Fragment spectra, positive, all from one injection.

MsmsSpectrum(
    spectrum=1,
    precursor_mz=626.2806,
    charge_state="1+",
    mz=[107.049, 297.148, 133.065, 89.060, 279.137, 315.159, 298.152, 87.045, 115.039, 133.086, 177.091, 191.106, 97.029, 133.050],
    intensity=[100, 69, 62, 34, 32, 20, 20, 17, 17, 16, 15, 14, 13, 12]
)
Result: [M+NH4]+ of C30H40O13; a weak lead is O=C(CCc1ccc(O)cc1)CC(CCc1ccc(O)cc1)OC1OCC(O)C(OC2OC(CO)C(O)C(O)C2O)C1O or something close to it. RT 173 s.
Possible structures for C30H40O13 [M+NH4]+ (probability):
O=C(CCc1ccc(O)cc1)CC(CCc1ccc(O)cc1)OC1OC(CO)C(O)C(O)C1OC1OCC(O)(CO)C1O, p=0.05
O=C(CCc1ccc(O)cc1)CC(CCc1ccc(O)cc1)OC1OC(COC2OC(CO)C(O)C2O)C(O)C(O)C1O, p=0.04
O=C(CCc1ccc(O)cc1)CC(CCc1ccc(O)cc1)OC1OC(COC2OCC(O)(CO)C2O)C(O)C(O)C1O, p=0.04
O=C(CCc1ccc(O)cc1)CC(CCc1ccc(O)cc1)OC1OCC(O)C(OC2OC(CO)C(O)C(O)C2O)C1O, p=0.03
other, p=0.84
Fragment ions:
315.159 C19H23O4+
297.148 C19H21O3+
279.137 C19H19O2+
191.106 C12H15O2+
177.091 C11H13O2+
133.086 C6H13O3+
133.065 C9H9O+
133.050 C5H9O4+
115.039 C5H7O3+
107.049 C7H7O+
97.029 C5H5O2+
89.060 C4H9O2+
87.045 C4H7O2+

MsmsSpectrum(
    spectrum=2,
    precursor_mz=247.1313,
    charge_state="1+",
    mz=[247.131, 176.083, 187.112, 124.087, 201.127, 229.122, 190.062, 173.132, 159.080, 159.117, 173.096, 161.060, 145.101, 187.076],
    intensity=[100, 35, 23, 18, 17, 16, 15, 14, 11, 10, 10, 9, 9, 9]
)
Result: Best ion formula, uncertain: C13H20NaO3+. This ion alone may not settle the call. RT 191 s.
Fragment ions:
247.131 C13H20NaO3+ (precursor)
187.112 C13H15O+ loss of H5NaO2
173.132 C13H17+ loss of H3NaO3
173.096 C12H13O+ loss of CH7NaO2
159.117 C12H15+ loss of CH5NaO3
159.080 C11H11O+ loss of C2H9NaO2
145.101 C11H13+

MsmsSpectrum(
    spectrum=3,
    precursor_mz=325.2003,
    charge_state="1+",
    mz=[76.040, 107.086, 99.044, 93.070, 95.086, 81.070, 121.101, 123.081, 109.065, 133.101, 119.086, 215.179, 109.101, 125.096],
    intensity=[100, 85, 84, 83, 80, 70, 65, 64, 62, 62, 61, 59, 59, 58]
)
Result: Likely formula C18H28O5 ([M+H]+, ion C18H29O5+). RT 200 s.
Possible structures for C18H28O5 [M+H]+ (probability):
Hymeglusin, CC(=CC(=O)O)C=C(C)CC(C)CCCCC1OC(=O)C1CO, p=0.09
CC12CC3OCCCC3OC1CC1OC3CCCOC3CC1O2, p=0.05
other, p=0.86
Fragment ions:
215.179 C16H23+
133.101 C10H13+
125.096 C8H13O+
121.101 C9H13+
119.086 C9H11+
109.101 C8H13+
109.065 C7H9O+
107.086 C8H11+
99.044 C5H7O2+
95.086 C7H11+
93.070 C7H9+
81.070 C6H9+

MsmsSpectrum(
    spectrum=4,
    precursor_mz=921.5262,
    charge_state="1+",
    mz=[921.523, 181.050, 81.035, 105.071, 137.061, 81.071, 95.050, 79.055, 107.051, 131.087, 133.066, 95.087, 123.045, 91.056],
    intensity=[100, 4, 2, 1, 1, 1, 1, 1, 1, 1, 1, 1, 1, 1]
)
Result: Best ion formula, uncertain: C40H82NaO21+. This ion alone may not settle the call. RT 175 s.

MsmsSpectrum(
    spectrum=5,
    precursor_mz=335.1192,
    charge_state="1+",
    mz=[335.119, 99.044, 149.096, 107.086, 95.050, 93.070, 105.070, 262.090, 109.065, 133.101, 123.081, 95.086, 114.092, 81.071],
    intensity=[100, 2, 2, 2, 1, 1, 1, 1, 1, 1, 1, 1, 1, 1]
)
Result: Tentative formulas, best first: C11H19N4O8+ 0.55. If right, neutral C11H18N4O8, [M+H]+. If C11H19N4O8+: fragments: 114.092 C6H12NO+, 109.065 C7H9O+, 107.086 C8H11+, 105.070 C8H9+, 99.044 C5H7O2+, 95.086 C7H11+, 95.050 C6H7O+, 93.070 C7H9+, 81.071 C6H9+. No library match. RT 183 s.

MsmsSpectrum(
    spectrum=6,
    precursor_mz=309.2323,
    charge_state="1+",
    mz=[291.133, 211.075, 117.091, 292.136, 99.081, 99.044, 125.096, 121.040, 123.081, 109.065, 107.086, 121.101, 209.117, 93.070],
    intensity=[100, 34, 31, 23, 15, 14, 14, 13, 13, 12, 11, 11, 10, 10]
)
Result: By mass alone: 121.101 C9H13+, 117.091 C6H13O2+, 109.065 C7H9O+, 107.086 C8H11+, 99.081 C6H11O+, 99.044 C5H7O2+, 93.070 C7H9+. No formula scored well. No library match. RT 174 s.

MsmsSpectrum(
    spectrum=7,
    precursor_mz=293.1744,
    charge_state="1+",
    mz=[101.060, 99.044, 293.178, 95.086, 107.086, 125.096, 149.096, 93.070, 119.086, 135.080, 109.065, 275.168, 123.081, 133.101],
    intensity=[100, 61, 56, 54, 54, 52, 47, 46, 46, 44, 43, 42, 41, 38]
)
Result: Tentative formulas, best first: C17H25O4+ 0.81. If C17H25O4+: assigned ions: 149.096 C10H13O+, 135.080 C9H11O+, 133.101 C10H13+, 125.096 C8H13O+, 119.086 C9H11+, 109.065 C7H9O+, 107.086 C8H11+, 101.060 C5H9O2+, 99.044 C5H7O2+, 95.086 C7H11+, 93.070 C7H9+. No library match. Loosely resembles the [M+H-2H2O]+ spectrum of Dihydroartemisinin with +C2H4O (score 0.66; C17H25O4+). RT 191 s.

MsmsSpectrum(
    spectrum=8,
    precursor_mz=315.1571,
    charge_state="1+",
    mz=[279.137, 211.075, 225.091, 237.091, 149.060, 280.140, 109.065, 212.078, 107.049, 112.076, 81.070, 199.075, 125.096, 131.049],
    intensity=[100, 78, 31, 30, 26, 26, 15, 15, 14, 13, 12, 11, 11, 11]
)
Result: Likely formula C19H22O4 ([M+H]+, ion C19H23O4+). RT 188 s.
Possible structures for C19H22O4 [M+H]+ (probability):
Oc1ccc2cc1Oc1ccc(cc1)CCC(O)CC(O)CC2, p=0.15
Oc1ccc2cc1Oc1ccc(cc1)CCCCC(O)C(O)C2 (in silico), p=0.05
other, p=0.80
Fragment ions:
279.137 C19H19O2+ loss of 2 H2O
237.091 C16H13O2+ loss of C3H10O2
225.091 C15H13O2+ loss of C4H10O2
211.075 C14H11O2+
199.075 C13H11O2+
149.060 C9H9O2+
131.049 C9H7O+
125.096 C8H13O+
109.065 C7H9O+
107.049 C7H7O+
81.070 C6H9+

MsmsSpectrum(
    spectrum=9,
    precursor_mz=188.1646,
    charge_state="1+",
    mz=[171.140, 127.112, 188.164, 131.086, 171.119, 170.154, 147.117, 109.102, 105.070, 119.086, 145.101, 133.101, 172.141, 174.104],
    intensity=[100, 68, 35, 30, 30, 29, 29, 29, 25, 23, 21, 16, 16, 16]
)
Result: Precursor loses H2O to 170.154. By mass alone: 170.154 C10H20NO+, 127.112 C8H15O+. No formula scored well. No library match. RT 201 s.

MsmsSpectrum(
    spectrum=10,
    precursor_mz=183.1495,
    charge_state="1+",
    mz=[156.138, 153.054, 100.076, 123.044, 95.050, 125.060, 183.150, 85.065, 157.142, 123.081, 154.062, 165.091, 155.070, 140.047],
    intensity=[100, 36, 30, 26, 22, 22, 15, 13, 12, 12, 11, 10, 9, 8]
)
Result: Likely formula C10H18N2O ([M+H]+, ion C10H19N2O+). RT 177 s.
Fragment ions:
183.150 C10H19N2O+ (precursor)
156.138 C9H18NO+ loss of HCN
100.076 C5H10NO+ loss of C5H9N
95.050 C6H7O+ loss of C4H12N2
85.065 C5H9O+ loss of C5H10N2

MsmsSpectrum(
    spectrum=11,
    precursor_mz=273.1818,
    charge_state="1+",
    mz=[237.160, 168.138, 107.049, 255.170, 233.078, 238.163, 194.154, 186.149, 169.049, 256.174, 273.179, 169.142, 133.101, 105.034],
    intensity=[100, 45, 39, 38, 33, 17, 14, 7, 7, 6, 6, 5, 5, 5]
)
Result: Best ion formula, uncertain: C13H25N2O4+. RT 179 s.
Fragment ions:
273.179 C13H25N2O4+ (precursor)
255.170 C13H23N2O3+ loss of H2O
237.160 C13H21N2O2+ loss of 2 H2O
194.154 C12H20NO+ loss of CH5NO3
186.149 C10H20NO2+ loss of C3H5NO2
168.138 C10H18NO+
133.101 C10H13+
107.049 C7H7O+
105.034 C7H5O+

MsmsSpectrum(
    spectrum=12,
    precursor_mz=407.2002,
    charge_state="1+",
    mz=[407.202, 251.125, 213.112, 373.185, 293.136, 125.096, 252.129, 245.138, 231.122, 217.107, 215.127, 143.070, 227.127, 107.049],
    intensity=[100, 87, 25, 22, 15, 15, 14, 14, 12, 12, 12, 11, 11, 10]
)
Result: By mass alone: 143.070 C7H11O3+, 125.096 C8H13O+, 107.049 C7H7O+. No formula scored well. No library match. RT 199 s.

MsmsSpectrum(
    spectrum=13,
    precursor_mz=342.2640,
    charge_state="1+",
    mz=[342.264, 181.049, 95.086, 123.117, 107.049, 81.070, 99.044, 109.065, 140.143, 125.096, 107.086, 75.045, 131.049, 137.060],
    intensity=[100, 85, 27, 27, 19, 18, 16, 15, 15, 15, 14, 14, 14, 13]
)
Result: Best ion formula, uncertain: C19H36NO4+. RT 199 s.
Fragment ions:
342.264 C19H36NO4+ (precursor)
140.143 C9H18N+
137.060 C8H9O2+
131.049 C9H7O+
125.096 C8H13O+
123.117 C9H15+
109.065 C7H9O+
107.086 C8H11+
107.049 C7H7O+
99.044 C5H7O2+
95.086 C7H11+
81.070 C6H9+
75.045 C3H7O2+

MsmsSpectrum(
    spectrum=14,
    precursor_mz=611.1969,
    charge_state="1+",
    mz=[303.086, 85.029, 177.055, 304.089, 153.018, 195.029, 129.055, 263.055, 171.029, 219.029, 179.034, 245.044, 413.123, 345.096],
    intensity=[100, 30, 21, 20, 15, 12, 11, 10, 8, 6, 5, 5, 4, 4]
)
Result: [M+H]+ of C28H34O15; a weak lead is Hesperidin, COc1ccc(C2CC(=O)c3c(O)cc(OC4OC(COC5OC(C)C(O)C(O)C5O)C(O)C(O)C4O)cc3O2)cc1O or something close to it. Class: Flavonoids. RT 168 s.
Possible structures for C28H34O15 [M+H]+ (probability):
Hesperidin, COc1ccc(C2CC(=O)c3c(O)cc(OC4OC(COC5OC(C)C(O)C(O)C5O)C(O)C(O)C4O)cc3O2)cc1O, p=0.52
Neohesperidin, COc1ccc(C2CC(=O)c3c(O)cc(OC4OC(CO)C(O)C(O)C4OC4OC(C)C(O)C(O)C4O)cc3O2)cc1O, p=0.15
other, p=0.33
Fragment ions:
413.123 C22H21O8+
303.086 C16H15O6+
263.055 C13H11O6+
245.044 C13H9O5+
219.029 C11H7O5+
195.029 C9H7O5+
179.034 C9H7O4+
177.055 C10H9O3+
171.029 C7H7O5+
153.018 C7H5O4+
129.055 C6H9O3+
85.029 C4H5O2+

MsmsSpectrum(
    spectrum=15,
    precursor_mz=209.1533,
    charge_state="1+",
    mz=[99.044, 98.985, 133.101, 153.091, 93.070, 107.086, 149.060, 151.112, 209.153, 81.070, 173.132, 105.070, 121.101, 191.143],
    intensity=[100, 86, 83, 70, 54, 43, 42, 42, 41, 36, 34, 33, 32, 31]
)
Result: Likely formula C13H20O2 ([M+H]+, ion C13H21O2+). RT 171 s.
Fragment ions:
209.153 C13H21O2+ (precursor)
191.143 C13H19O+ loss of H2O
173.132 C13H17+ loss of 2 H2O
153.091 C9H13O2+ loss of C4H8
151.112 C10H15O+ loss of C3H6O
133.101 C10H13+ loss of C3H8O2
121.101 C9H13+ loss of C4H8O2
107.086 C8H11+
105.070 C8H9+
99.044 C5H7O2+
93.070 C7H9+
81.070 C6H9+

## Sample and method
Source given for the study: environmental samples
MS platform: Q-Exactive
Preparation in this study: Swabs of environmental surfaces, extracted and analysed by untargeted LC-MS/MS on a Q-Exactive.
Setting: human habitat
Material: environmental swab
Title: MS Human Habitat Group 2
Tags: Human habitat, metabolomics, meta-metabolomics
